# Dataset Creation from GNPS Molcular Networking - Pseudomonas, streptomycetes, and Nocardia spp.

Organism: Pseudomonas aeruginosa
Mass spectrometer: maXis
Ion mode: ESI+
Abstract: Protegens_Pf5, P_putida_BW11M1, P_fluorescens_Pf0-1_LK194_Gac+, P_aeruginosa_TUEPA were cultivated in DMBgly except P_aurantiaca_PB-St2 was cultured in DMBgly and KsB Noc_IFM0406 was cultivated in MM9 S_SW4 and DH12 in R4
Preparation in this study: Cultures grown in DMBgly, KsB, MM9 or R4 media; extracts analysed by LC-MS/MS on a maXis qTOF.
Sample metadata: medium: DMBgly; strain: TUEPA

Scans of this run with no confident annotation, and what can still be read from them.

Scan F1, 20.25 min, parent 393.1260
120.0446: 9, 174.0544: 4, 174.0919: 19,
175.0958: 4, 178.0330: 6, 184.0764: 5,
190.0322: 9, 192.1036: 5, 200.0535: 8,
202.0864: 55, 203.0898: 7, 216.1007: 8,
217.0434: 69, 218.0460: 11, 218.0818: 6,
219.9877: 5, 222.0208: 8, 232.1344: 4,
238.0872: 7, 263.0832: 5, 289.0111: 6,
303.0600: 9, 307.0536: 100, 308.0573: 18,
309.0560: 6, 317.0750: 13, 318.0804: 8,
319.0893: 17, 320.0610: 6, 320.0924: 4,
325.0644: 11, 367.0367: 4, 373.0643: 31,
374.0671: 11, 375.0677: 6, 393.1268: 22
Reads as calcium adduct ion (CaC18H27NO4S+). Estimated probability 0.69.

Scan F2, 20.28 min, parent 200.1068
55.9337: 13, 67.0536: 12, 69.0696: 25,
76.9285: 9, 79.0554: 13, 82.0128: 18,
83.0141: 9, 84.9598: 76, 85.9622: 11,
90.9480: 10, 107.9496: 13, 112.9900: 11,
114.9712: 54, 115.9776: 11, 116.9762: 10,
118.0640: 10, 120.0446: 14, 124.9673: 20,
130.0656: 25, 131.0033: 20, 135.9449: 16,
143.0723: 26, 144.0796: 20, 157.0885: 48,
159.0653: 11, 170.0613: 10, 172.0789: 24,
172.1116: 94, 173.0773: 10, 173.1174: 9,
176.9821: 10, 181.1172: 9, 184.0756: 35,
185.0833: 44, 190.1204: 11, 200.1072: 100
Neutral losses: CO to 172.1116. By mass alone: 172.1116 C12H14N+, 130.0656 C9H8N+. Commonly read as 130.0656 (indole methylene), though other structures fit.

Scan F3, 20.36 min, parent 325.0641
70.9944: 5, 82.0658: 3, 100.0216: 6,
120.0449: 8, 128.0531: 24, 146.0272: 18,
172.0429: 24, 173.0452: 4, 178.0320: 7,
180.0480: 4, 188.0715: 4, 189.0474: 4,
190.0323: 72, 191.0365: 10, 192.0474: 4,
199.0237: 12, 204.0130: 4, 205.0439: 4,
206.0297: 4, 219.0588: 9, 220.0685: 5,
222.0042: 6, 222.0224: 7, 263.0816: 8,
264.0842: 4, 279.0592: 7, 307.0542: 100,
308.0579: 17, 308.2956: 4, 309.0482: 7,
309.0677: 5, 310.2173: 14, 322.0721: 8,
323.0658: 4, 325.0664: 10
Likely formula C17H12N2O3S ([M+H]+, ion C17H13N2O3S+). Estimated probability 0.71.
Peak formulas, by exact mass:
325.0664: precursor
307.0542: C17H11N2O2S+ (H2O lost)
279.0592: C16H11N2OS+ (CH2O2 lost)
263.0816: C16H11N2O2+ (CH2OS lost)
222.0224: C10H8NO3S+ (C7H5N lost)
205.0439: C10H9N2OS+ (C7H4O2 lost)
189.0474: C10H9N2S+ (C7H4O3 lost)
178.0320: C9H8NOS+ (C8H5NO2 lost)
120.0449: C7H6NO+
100.0216: C4H6NS+
70.9944: C3H3S+
Candidates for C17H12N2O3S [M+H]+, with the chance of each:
O=C(O)c1ccccc1N=Cc1csc(-c2ccccc2O)n1 (in silico): 0.12
something else: 0.88

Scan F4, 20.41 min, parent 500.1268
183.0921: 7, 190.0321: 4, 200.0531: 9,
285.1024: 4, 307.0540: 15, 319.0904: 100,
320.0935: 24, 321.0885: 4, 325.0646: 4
Tentative formulas, best first: C27H22N3O5S+ (100% of fragment height).

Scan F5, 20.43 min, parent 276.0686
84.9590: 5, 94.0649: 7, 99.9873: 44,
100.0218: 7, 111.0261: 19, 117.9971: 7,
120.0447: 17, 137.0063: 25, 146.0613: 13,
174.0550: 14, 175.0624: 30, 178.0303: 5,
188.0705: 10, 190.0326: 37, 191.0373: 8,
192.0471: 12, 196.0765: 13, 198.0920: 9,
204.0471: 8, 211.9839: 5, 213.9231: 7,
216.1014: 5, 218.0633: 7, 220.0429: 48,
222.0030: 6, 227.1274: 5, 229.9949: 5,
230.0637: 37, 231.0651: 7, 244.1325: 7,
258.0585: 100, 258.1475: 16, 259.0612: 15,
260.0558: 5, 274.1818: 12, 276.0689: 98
Likely formula C14H13NO3S ([M+H]+, ion C14H14NO3S+). Estimated probability 0.82.
Peak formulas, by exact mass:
276.0689: precursor
258.0585: C14H12NO2S+ (H2O lost)
230.0637: C13H12NOS+ (CH2O2 lost)
220.0429: C11H10NO2S+ (C3H4O lost)
218.0633: C12H12NOS+ (C2H2O2 lost)
216.1014: C13H14NO2+ (COS lost)
204.0471: C11H10NOS+ (C3H4O2 lost)
198.0920: C13H12NO+ (CH2O2S lost)
196.0765: C13H10NO+ (CH4O2S lost)
192.0471: C10H10NOS+ (C4H4O2 lost)
188.0705: C11H10NO2+ (C3H4OS lost)
175.0624: C10H9NO2+•
174.0550: C10H8NO2+ (C4H6OS lost)
137.0063: C7H5OS+ (C7H9NO2 lost)
120.0447: C7H6NO+ (C7H8O2S lost)
111.0261: C6H7S+ (C8H7NO3 lost)
100.0218: C4H6NS+ (C10H8O3 lost)
94.0649: C6H8N+ (C8H6O3S lost)

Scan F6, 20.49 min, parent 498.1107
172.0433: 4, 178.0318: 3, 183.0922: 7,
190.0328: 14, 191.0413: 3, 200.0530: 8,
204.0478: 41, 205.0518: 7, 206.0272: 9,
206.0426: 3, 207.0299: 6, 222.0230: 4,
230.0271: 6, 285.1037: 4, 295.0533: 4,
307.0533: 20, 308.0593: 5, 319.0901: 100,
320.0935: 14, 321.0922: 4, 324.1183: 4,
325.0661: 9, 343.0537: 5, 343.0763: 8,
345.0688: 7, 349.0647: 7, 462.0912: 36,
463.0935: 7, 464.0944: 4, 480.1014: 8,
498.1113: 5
Tentative formulas, best first: C27H20N3O5S+ (96% of fragment height). Neutral losses: 2 H2O to 462.0912.

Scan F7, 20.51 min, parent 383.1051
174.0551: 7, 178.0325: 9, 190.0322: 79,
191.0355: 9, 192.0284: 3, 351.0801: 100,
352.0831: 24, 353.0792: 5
Tentative composition C20H19N2O4S+. Estimated probability 0.51.
Peak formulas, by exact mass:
351.0801: C19H15N2O3S+ (CH4O lost)
178.0325: C9H8NOS+
174.0551: C10H8NO2+

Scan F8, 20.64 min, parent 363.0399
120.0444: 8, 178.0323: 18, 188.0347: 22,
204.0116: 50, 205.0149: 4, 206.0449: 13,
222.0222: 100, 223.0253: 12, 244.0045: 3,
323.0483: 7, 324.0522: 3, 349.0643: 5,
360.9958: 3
Likely formula C17H12N2O4S ([M+Na]+, ion C17H12N2NaO4S+). Another ion of the same compound would help confirm this. Estimated probability 0.85.
Peak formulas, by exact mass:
323.0483: C17H11N2O3S+ (HNaO lost)
222.0222: C10H8NO3S+ (C7H4NNaO lost)
206.0449: C10H8NO4+ (C7H4NNaS lost)
204.0116: C10H6NO2S+ (C7H6NNaO2 lost)
178.0323: C9H8NOS+ (C8H4NNaO3 lost)
120.0444: C7H6NO+

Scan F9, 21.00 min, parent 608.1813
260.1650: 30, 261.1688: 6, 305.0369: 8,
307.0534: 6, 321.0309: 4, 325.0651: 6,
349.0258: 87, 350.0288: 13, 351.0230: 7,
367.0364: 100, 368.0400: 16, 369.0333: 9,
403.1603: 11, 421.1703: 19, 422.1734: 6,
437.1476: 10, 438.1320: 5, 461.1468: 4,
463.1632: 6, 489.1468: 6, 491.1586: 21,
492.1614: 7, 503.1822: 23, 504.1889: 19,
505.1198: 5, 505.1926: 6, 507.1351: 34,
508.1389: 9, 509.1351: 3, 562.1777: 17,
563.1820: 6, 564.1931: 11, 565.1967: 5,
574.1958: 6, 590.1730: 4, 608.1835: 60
Tentative formulas, best first: C32H31N3NaO6S+ (100% of fragment height). Neutral losses: CO2 to 564.1931, CH2O2 to 562.1777.

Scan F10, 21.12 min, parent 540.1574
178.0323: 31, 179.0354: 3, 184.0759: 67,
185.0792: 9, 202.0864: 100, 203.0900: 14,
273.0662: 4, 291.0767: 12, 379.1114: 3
Tentative formulas, best first: C30H26N3O5S+ (98% of fragment height).

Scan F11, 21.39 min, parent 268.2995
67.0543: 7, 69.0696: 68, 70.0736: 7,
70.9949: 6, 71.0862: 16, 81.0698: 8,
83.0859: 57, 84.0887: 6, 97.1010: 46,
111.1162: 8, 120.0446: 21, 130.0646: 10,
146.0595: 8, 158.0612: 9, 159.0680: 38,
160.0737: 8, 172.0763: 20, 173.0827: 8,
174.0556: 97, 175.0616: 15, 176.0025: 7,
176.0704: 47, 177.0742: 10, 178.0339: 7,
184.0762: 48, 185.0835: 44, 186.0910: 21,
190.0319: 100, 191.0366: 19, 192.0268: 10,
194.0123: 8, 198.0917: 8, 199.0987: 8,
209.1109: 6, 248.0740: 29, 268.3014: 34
By mass alone: 97.1010 C7H13+, 83.0859 C6H11+, 71.0862 C5H11+, 69.0696 C5H9+, 67.0543 C5H7+.

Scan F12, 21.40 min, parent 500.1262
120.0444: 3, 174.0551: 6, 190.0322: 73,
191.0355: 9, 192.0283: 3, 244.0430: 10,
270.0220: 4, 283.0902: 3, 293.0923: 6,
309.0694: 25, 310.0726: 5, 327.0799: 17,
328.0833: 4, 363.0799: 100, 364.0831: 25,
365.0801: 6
Tentative formulas, best first: C27H22N3O5S+ (92% of fragment height).

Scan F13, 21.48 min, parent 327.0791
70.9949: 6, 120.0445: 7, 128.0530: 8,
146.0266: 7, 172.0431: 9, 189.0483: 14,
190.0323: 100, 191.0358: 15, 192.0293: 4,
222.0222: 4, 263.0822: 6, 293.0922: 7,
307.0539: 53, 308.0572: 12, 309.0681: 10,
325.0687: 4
Tentative composition C17H15N2O3S+. Estimated probability 0.72.
Peak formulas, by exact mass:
293.0922: C17H13N2O3+ (H2S lost)
263.0822: C16H11N2O2+ (CH4OS lost)
189.0483: C10H9N2S+ (C7H6O3 lost)
172.0431: C7H10NO2S+ (C10H5NO lost)
146.0266: C5H8NO2S+ (C12H7NO lost)
120.0445: C7H6NO+
70.9949: C3H3S+

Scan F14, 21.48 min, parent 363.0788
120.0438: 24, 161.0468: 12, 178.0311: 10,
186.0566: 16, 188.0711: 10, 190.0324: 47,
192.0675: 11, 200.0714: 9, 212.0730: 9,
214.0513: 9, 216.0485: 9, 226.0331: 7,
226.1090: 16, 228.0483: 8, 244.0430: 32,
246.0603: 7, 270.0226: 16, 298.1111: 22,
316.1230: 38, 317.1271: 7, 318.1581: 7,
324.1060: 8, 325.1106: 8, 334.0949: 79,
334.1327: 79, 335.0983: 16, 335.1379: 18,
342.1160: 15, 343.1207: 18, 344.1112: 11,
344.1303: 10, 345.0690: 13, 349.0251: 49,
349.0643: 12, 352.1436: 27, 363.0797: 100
Neutral losses: H2O to 345.0690.

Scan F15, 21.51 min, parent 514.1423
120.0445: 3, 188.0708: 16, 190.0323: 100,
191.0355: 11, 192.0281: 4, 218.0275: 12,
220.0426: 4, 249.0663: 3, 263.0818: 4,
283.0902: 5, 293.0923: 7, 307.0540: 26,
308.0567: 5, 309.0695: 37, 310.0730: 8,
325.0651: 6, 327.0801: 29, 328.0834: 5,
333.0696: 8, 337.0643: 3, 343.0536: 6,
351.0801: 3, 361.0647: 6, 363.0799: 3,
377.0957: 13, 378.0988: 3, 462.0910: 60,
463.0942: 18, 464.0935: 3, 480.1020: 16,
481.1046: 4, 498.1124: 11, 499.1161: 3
Tentative formulas, best first: C28H24N3O5S+ (95% of fragment height).
